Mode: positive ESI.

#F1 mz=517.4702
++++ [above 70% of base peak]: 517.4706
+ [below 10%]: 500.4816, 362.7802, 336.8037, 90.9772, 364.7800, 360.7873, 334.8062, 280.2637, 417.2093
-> Ion formula C31H62N2NaO2+; adduct and structure open. Another ion of the same compound would help confirm this. tR 46.2 min.

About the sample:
Organism: Bathymodiolus puteoserpentis
Instrument: Q Exactive
Preparation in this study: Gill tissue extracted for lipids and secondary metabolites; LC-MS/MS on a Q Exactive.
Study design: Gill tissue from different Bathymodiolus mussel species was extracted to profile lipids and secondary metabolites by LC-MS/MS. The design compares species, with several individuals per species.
Material: gill tissue
Study: Bathymodiolus comp
